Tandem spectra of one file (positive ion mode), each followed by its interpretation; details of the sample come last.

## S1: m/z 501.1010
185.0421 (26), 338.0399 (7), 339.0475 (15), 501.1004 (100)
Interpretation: [M+Na]+ of C22H22O12; a weak lead is Isorhamnetin-3-O-glucoside, COc1cc(-c2oc3cc(O)cc(O)c3c(=O)c2OC2OC(CO)C(O)C(O)C2O)ccc1O or something close to it. Estimated probability 0.65. Eluted at 4.8 min.
Candidates for C22H22O12 [M+Na]+, with the chance of each: Isorhamnetin-3-O-glucoside, COc1cc(-c2oc3cc(O)cc(O)c3c(=O)c2OC2OC(CO)C(O)C(O)C2O)ccc1O: 0.65; Rhamnetin 3-galactoside, COc1cc(O)c2c(=O)c(OC3OC(CO)C(O)C(O)C3O)c(-c3ccc(O)c(O)c3)oc2c1: 0.20; something else: 0.15
Assigned peaks: 501.1004 C22H22NaO12+ precursor; 339.0475 C16H12NaO7+; 338.0399 C16H11NaO7+•; 185.0421 C6H10NaO5+

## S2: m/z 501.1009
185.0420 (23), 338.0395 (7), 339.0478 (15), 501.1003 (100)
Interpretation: [M+Na]+ of C22H22O12; a weak lead is Isorhamnetin-3-O-glucoside, COc1cc(-c2oc3cc(O)cc(O)c3c(=O)c2OC2OC(CO)C(O)C(O)C2O)ccc1O or something close to it. Class: Flavonoids. Estimated probability 0.65. Eluted at 4.8 min.
Candidates for C22H22O12 [M+Na]+, with the chance of each: Isorhamnetin-3-O-glucoside, COc1cc(-c2oc3cc(O)cc(O)c3c(=O)c2OC2OC(CO)C(O)C(O)C2O)ccc1O: 0.65; Rhamnetin 3-galactoside, COc1cc(O)c2c(=O)c(OC3OC(CO)C(O)C(O)C3O)c(-c3ccc(O)c(O)c3)oc2c1: 0.20; something else: 0.15
Assigned peaks: 501.1003 C22H22NaO12+ precursor; 339.0478 C16H12NaO7+; 338.0395 C16H11NaO7+•; 185.0420 C6H10NaO5+

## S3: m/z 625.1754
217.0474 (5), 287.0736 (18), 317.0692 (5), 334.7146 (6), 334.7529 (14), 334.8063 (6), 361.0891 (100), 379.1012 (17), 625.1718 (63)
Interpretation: Likely formula C26H34O16 ([M+Na]+, ion C26H34NaO16+). Estimated probability 0.83. Eluted at 4.8 min.
Assigned peaks: 625.1718 C26H34NaO16+ precursor; 361.0891 C16H18NaO8+; 287.0736 C10H16NaO8+; 217.0474 C10H10NaO4+

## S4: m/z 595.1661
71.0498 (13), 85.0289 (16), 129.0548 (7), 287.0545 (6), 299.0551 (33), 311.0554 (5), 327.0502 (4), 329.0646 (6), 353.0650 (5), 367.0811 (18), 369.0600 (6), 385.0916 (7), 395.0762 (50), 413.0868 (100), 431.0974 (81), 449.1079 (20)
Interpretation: The ion is C27H31O15+. A better scan would help confirm this. Estimated probability 0.98. Eluted at 4.9 min.
Assigned peaks: 449.1079 C21H21O11+; 431.0974 C21H19O10+; 413.0868 C21H17O9+; 385.0916 C20H17O8+; 369.0600 C19H13O8+; 367.0811 C20H15O7+; 353.0650 C19H13O7+; 329.0646 C17H13O7+; 327.0502 C17H11O7+; 311.0554 C17H11O6+; 299.0551 C16H11O6+; 287.0545 C15H11O6+; 129.0548 C6H9O3+; 85.0289 C4H5O2+; 71.0498 C4H7O+

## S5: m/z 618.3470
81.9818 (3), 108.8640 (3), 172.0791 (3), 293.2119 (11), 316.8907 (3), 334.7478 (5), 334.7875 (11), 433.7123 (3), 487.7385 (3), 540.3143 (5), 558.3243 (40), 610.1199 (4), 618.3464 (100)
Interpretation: Ion formula probably C28H53NNaO12+. Another ion of the same compound would help confirm this. Estimated probability 0.70. Eluted at 5.0 min.
Assigned peaks: 618.3464 C28H53NNaO12+ precursor; 558.3243 C26H49NNaO10+; 540.3143 C26H47NNaO9+; 293.2119 C18H29O3+

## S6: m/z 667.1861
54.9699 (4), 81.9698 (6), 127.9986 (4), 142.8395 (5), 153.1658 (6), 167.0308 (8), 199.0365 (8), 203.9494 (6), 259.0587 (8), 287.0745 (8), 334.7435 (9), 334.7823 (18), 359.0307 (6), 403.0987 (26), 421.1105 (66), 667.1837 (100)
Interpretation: [M+Na]+ of C28H36O17; a weak lead is COc1cc(C=CC(=O)OC2C(O)C(CO)OC2(COC(C)=O)OC2OC(COC(C)=O)C(O)C(O)C2OC(C)=O)ccc1O or something close to it. Estimated probability 0.51. Eluted at 5.0 min.
Assigned peaks: 667.1837 C28H36NaO17+ precursor; 421.1105 C18H22NaO10+; 403.0987 C18H20NaO9+; 287.0745 C10H16NaO8+; 259.0587 C12H12NaO5+; 199.0365 C10H8NaO3+; 167.0308 C6H8NaO4+

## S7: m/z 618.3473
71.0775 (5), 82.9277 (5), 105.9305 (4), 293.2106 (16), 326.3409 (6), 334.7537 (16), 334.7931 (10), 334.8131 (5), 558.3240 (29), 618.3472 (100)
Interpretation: Likely formula C28H53NO12 ([M+Na]+, ion C28H53NNaO12+). Another ion of the same compound would help confirm this. Estimated probability 0.73. Eluted at 5.0 min.
Assigned peaks: 618.3472 C28H53NNaO12+ precursor; 558.3240 C26H49NNaO10+; 326.3409 C21H44NO+; 293.2106 C18H29O3+

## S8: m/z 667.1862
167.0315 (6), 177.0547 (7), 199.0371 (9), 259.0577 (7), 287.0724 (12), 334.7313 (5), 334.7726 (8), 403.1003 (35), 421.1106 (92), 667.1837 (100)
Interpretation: [M+Na]+ of C28H36O17; a weak lead is COc1cc(C=CC(=O)OC2C(O)C(CO)OC2(COC(C)=O)OC2OC(COC(C)=O)C(O)C(O)C2OC(C)=O)ccc1O or something close to it. Estimated probability 0.52. Eluted at 5.0 min.
Assigned peaks: 667.1837 C28H36NaO17+ precursor; 421.1106 C18H22NaO10+; 403.1003 C18H20NaO9+; 259.0577 C12H12NaO5+; 199.0371 C10H8NaO3+; 177.0547 C10H9O3+; 167.0315 C6H8NaO4+

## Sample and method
Species: Cymbopogon citratus
Mass spectrometer: Orbitrap Fusion
Setting: botanical garden, adult live plants
Material: flower
Data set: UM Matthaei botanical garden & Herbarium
